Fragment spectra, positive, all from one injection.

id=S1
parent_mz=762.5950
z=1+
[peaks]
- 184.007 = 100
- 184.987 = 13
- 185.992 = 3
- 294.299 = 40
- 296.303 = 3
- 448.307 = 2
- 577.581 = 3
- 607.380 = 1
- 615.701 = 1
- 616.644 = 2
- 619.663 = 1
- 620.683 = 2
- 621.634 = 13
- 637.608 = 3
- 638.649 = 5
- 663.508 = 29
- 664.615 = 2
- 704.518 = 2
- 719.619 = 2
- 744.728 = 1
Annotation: Tentatively the lipid PC 34:0 (C42H84NO8P, [M+H]+). Eluted at 60.3 min.
Peaks:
- 184.987: C6H4NO4P+•
- 663.508: C40H72O5P+ (C2H13NO3 lost)

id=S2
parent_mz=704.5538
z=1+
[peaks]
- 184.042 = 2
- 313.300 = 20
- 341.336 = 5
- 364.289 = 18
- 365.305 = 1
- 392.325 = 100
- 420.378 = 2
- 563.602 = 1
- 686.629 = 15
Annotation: Composition C39H79NO7P+; not identified further. A better scan would help confirm this. Eluted at 60.6 min.

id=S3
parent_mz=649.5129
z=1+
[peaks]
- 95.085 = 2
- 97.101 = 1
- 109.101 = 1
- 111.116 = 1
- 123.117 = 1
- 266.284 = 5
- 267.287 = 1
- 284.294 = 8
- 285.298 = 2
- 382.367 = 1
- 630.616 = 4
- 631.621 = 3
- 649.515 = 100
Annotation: Ion formula probably C41H70NaO4+. Another ion of the same compound would help confirm this. Eluted at 61.3 min.

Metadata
Sample origin: Homo sapiens
Acquired on: LTQ Orbitrap Velos
Preparation in this study: MPLEx chloroform/methanol extraction; lipid (organic) phase dried and analysed by LC-MS/MS in positive mode on an LTQ Orbitrap Velos.
Treatment: icMERS-CoV infection
Material: Calu-3 2B4 cells
Time: 0 hours
Method: lipidomics, positive mode
Data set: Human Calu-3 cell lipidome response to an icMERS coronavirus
